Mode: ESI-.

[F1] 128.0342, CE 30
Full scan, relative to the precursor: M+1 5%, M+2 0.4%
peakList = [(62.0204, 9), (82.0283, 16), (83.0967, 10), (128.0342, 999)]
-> Ion formula probably C5H6NO3-. This scan alone may not settle the call. Retention 453 s.

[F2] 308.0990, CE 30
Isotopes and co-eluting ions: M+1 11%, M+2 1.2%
peakList = [(128.0342, 999, "C5H6NO3-")]
-> Ion C11H18NO9-, likely [M-H]- of C11H19NO9; structure open. This scan alone may not settle the call. Estimated probability 0.82. Retention 455 s.
Chance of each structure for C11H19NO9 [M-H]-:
NC(CCC(=O)OC1OC(CO)C(O)C(O)C1O)C(=O)O: 0.34
not listed: 0.66

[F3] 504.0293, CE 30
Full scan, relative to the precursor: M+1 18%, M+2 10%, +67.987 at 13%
peakList = [(63.9611, 218), (74.9897, 124, "C2H3OS-"), (79.9561, 57), (95.9511, 226), (96.9589, 657, "HO4S-"), (118.9407, 73), (150.9133, 56), (178.0172, 173, "C5H8NO4S-"), (295.9705, 705), (372.0435, 226), (436.0414, 999)]
-> Ion formula probably C13H23NNaO12S3-. Another ion of the same compound would help confirm this. Estimated probability 0.78. Retention 457 s.

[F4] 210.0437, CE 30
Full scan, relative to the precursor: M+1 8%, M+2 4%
peakList = [(79.9561, 212), (106.9797, 999, "C2H3O3S-"), (210.0438, 163, "C6H12NO5S- precursor")]
-> Ion C6H12NO5S-, likely [M-H]- of C6H13NO5S; structure open. Class: Organic sulfonic acids and derivatives. Estimated probability 0.75. Retention 458 s.
Chance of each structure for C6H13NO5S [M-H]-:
O=S(=O)(O)CC[N+]1([O-])CCOCC1 (in silico): 0.12
CCON(CCS(=O)(=O)O)C(C)=O (in silico): 0.03
not listed: 0.85

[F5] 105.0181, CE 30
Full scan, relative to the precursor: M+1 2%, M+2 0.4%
peakList = [(59.0125, 196, "C2H3O2- (loss of CH2O2)"), (72.9918, 454, "C2HO3- (loss of CH4O)"), (75.0075, 464, "C2H3O3- (loss of CH2O)"), (105.0182, 999, "C3H5O4- precursor")]
-> Ion formula probably C3H5O4-. Estimated probability 0.85. Retention 458 s.

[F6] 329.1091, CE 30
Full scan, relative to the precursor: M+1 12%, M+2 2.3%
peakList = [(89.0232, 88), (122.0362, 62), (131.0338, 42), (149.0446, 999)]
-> Precursor loses C6H12O6 to 149.0446. By mass alone: 89.0232 C3H5O3-. Tentative formulas, best first: C12H17N4O7- 0.13. Retention 458 s.

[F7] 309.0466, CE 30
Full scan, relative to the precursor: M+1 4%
peakList = [(59.0126, 46, "C2H3O2-"), (71.0125, 103, "C3H3O2-"), (101.0233, 41, "C4H5O3-"), (103.0210, 44), (115.0025, 245, "C4H3O4-"), (128.0344, 103), (129.0378, 84), (133.0132, 999, "C4H5O5-"), (146.0813, 704), (175.0241, 244, "C6H7O6-"), (217.1192, 374)]
-> Ion formula probably C10H13O11-. Estimated probability 0.66. Retention 460 s.

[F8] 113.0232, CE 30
peakList = [(57.0335, 146, "C3H5O- (loss of C2O2)"), (65.1920, 63), (66.3589, 62), (85.0282, 999, "C4H5O2- (loss of CO)"), (86.2506, 60)]
-> Ion C5H5O3-, likely [M-H]- of C5H6O3; structure open. Class: Organooxygen compounds. Estimated probability 0.98. The spectrum may be mixed. Retention 462 s.
Chance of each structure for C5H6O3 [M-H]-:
CC1=C(O)C(=O)CO1: 0.31
3-hydroxy-2-oxopent-3-enal, CC=C(O)C(=O)C=O: 0.05
5-hydroxy-2-oxopent-3-enal, O=CC(=O)C=CCO: 0.04
CC1=COC(O)C1=O (in silico): 0.03
not listed: 0.57

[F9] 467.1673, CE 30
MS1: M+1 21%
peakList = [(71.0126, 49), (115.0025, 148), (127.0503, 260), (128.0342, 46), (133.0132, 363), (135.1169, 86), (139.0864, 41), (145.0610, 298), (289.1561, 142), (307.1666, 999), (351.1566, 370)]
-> By mass alone: 135.1169 C10H15-, 115.0025 C4H3O4-. Retention 462 s.

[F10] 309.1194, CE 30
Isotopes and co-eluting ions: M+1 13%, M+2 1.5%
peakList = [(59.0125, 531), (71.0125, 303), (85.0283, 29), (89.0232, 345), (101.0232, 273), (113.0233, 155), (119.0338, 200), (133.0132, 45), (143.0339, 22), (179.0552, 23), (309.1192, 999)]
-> Tentative formulas, best first: C12H21O9- 0.89. The first would be C12H22O9 as [M-H]-. Assuming C12H21O9-: peaks explained: 179.0552 C6H11O6-, 143.0339 C6H7O4-, 133.0132 C4H5O5-, 119.0338 C4H7O4-, 113.0233 C5H5O3-, 101.0232 C4H5O3-, 89.0232 C3H5O3-, 85.0283 C4H5O2-, 71.0125 C3H3O2-, 59.0125 C2H3O2-. Retention 463 s.

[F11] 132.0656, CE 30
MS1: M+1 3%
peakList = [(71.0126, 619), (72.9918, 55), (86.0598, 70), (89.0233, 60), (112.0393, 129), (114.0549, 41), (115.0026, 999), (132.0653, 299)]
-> Ion formula probably C5H10NO3-. Retention 464 s.

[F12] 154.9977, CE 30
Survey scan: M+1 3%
peakList = [(55.0176, 999, "C3H3O- (loss of C3O4)"), (71.0126, 92, "C3H3O2- (loss of C3O3)"), (72.9918, 42, "C2HO3- (loss of C4H2O2)"), (83.0126, 909, "C4H3O2- (loss of C2O3)"), (93.0333, 50), (136.9845, 74), (154.9980, 400, "C6H3O5- precursor")]
-> Ion formula probably C6H3O5-. This scan alone may not settle the call. Estimated probability 0.80. Retention 465 s.

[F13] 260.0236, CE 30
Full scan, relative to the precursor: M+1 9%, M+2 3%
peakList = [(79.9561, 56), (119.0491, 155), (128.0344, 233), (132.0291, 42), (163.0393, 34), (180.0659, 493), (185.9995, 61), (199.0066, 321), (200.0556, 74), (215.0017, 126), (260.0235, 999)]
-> Precursor loses SO3 to 180.0659. Tentative formulas, best first: C9H10NO6S- 0.85. The first would be C9H11NO6S as [M-H]-. Assuming C9H10NO6S-: peaks explained: 200.0556 C8H10NO5-, 199.0066 C8H7O4S-, 180.0659 C9H10NO3-, 163.0393 C9H7O3-, 132.0291 C4H6NO4-, 128.0344 C5H6NO3-, 119.0491 C8H7O-. Retention 465 s.

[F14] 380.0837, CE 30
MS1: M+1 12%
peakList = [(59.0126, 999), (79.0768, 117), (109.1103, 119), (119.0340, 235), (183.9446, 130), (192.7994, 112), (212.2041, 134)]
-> By mass alone: 59.0126 C2H3O2-. Tentative formulas, best first: C17H18NO7S- 0.10. Retention 469 s.

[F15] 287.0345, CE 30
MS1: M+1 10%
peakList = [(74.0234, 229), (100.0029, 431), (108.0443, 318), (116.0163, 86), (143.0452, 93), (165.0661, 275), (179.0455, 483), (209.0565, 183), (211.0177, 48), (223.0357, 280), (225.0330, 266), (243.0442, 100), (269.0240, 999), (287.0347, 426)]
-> Reads as metal adduct ion. Estimated probability 0.62. Retention 469 s.

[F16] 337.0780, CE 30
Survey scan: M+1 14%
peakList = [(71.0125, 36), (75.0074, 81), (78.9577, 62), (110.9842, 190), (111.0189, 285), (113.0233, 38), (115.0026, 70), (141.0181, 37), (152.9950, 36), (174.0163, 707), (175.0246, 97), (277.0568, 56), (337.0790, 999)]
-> Precursor loses C6H10O5 to 175.0246. By mass alone: 115.0026 C4H3O4-, 113.0233 C5H5O3-, 75.0074 C2H3O3-, 71.0125 C3H3O2-. Tentative formulas, best first: C11H18N2O8P- 0.12. Retention 474 s.

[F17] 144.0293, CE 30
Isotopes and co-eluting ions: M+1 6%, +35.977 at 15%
peakList = [(82.0285, 214, "C4H4NO- (loss of CH2O3)"), (97.9683, 42), (100.0390, 245, "C4H6NO2- (loss of CO2)"), (144.0292, 999, "C5H6NO4- precursor")]
-> Ion C5H6NO4-, likely [M-H]- of C5H7NO4; structure open. Estimated probability 0.77. Retention 477 s.

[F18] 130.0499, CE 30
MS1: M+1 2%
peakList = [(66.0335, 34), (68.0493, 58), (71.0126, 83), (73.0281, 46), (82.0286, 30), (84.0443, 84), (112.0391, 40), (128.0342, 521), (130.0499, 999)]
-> Composition C5H8NO3-; not identified further. Retention 478 s.

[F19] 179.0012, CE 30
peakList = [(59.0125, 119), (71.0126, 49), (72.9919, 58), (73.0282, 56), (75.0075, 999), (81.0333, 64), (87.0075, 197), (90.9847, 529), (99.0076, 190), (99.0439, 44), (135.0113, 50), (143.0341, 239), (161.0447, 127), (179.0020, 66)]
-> Tentative formulas, best first: C5H7O5S- 0.90. The first would be C5H8O5S as [M-H]-. Assuming C5H7O5S-: fragments: 135.0113 C4H7O3S-, 99.0439 C5H7O2-, 99.0076 C4H3O3-, 90.9847 C2H3O2S-, 87.0075 C3H3O3-, 81.0333 C5H5O-, 75.0075 C2H3O3-, 73.0282 C3H5O2-, 72.9919 C2HO3-, 71.0126 C3H3O2-, 59.0125 C2H3O2-. The spectrum may be mixed. Retention 479 s.

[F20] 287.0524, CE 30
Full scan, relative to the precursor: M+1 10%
peakList = [(111.0188, 999, "C4H3N2O2-")]
-> Ion formula probably C10H11N2O8-. Estimated probability 0.76. Retention 479 s.

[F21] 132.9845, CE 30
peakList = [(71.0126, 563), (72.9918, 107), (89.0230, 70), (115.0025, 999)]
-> By mass alone: 72.9918 C2HO3-, 71.0126 C3H3O2-. The spectrum may be mixed. Retention 480 s.

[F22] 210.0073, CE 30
peakList = [(85.0283, 43, "C4H5O2-"), (86.0316, 63), (96.9589, 999, "HO4S-"), (122.9747, 42, "C2H3O4S- (loss of C3H5NO2)"), (130.0217, 60), (130.0499, 191, "C5H8NO3- (loss of SO3)"), (210.0074, 889, "C5H8NO6S- precursor")]
-> Ion C5H8NO6S-, likely [M-H]- of C5H9NO6S; structure open. Estimated probability 0.72. The spectrum may be mixed. Retention 484 s.

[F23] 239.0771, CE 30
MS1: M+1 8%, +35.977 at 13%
peakList = [(58.9948, 999), (59.0125, 620, "C2H3O2-"), (71.0126, 503, "C3H3O2-"), (73.0106, 73), (74.9897, 409), (87.0075, 164, "C3H3O3-"), (89.0232, 595, "C3H5O3-"), (101.0233, 375, "C4H5O3-"), (113.0233, 116, "C5H5O3-"), (119.0339, 80, "C4H7O4-"), (136.9904, 439), (149.0446, 134, "C5H9O5- (loss of C3H6O3)"), (151.0425, 251), (221.0494, 77)]
-> Ion C8H15O8-, likely [M-H]- of C8H16O8; structure open. Estimated probability 0.72. Retention 485 s.
Chance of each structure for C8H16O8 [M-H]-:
glycero-galacto-Octulose, OCC(O)C1OC(O)(CO)C(O)C(O)C1O: 0.06
OCC(O)C(O)C1OC(O)(CO)C(O)C1O: 0.05
not listed: 0.89

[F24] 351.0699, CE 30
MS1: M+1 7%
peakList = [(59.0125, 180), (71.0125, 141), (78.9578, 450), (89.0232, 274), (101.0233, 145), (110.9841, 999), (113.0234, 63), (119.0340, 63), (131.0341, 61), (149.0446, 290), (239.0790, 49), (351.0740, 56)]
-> Tentative formulas, best first: C9H20O12P- 0.72; C10H16N4O8P- 0.28. The first would be C9H21O12P as [M-H]-. Assuming C9H20O12P-: assigned ions: 149.0446 C5H9O5-, 131.0341 C5H7O4-, 119.0340 C4H7O4-, 113.0234 C5H5O3-, 110.9841 CH4O4P-, 101.0233 C4H5O3-, 89.0232 C3H5O3-, 78.9578 O3P-, 71.0125 C3H3O2-, 59.0125 C2H3O2-. Retention 485 s.

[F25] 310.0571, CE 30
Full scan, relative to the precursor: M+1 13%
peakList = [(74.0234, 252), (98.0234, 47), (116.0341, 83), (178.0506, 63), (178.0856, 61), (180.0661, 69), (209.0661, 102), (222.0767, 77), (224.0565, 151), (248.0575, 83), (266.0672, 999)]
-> Ion C13H12NO8-, likely [M-H]- of C13H13NO8; structure open. Retention 487 s.

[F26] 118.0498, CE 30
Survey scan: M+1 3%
peakList = [(72.0078, 492, "C2H2NO2- (loss of C2H6O)"), (74.0235, 999, "C2H4NO2- glycinate"), (118.0498, 198, "C4H8NO3- precursor")]
-> C4H9NO3, seen as [M-H]-; assigned to threonine, CC(O)C(N)C(=O)O. Estimated probability 0.93. Retention 487 s.
Chance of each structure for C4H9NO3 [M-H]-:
threonine, CC(O)C(N)C(=O)O: 0.93
not listed: 0.07

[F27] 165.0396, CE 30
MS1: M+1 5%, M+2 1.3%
peakList = [(55.0176, 40, "C3H3O-"), (59.0125, 52, "C2H3O2- acetate or sugar cross-ring ion"), (75.0075, 999, "C2H3O3- (loss of C3H6O3)"), (129.0183, 151, "C5H5O4- (loss of 2 H2O)"), (147.0289, 73, "C5H7O5- (loss of H2O)"), (165.0396, 796, "C5H9O6- precursor")]
-> [M-H]- of C5H10O6, probably Xylonic acid, O=C(O)C(O)C(O)C(O)CO. Class: Organooxygen compounds. Estimated probability 0.78. Retention 488 s.
Chance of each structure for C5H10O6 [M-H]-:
Xylonic acid, O=C(O)C(O)C(O)C(O)CO: 0.78
not listed: 0.22

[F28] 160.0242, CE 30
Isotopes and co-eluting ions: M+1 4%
peakList = [(72.0442, 68, "C3H6NO- (loss of C2O4)"), (74.0235, 999, "C2H4NO2- (loss of C3H2O3)"), (116.0342, 264, "C4H6NO3- (loss of CO2)")]
-> Ion C5H6NO5-, likely [M-H]- of C5H7NO5; structure open. Class: Carboxylic acids and derivatives. Estimated probability 0.85. Retention 490 s.
Chance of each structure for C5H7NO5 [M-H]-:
2-acetamidopropanedioic acid, CC(=O)NC(C(=O)O)C(=O)O: 0.15
3-(carboxymethylamino)-3-oxopropanoic acid, O=C(O)CNC(=O)CC(=O)O: 0.07
not listed: 0.78

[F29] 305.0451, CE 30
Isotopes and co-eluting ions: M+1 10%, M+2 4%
peakList = [(74.0235, 167, "C2H4NO2-"), (125.0347, 172, "C5H5N2O2-"), (137.0709, 104, "C7H9N2O-"), (140.0707, 107, "C7H10NO2-"), (155.0816, 214, "C7H11N2O2-"), (160.0065, 517, "C5H6NO3S-"), (165.0661, 391, "C8H9N2O2-"), (181.0611, 135, "C8H9N2O3-"), (209.0563, 213, "C9H9N2O4- (loss of CH4O3S)"), (225.0514, 701), (253.0466, 999), (259.0397, 130), (271.0570, 166), (305.0451, 441, "C10H13N2O7S- precursor")]
-> Ion formula probably C10H13N2O7S-. Estimated probability 0.81. Retention 490 s.

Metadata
Organism or sample type: Arabidopsis thaliana
Mass spectrometer: Thermo Q Exactive HF hybrid Orbitrap
Material: plant tissue
Method: HILIC amide, negative mode
Dataset: Arabidopsis Nit1 knockout metabolomics
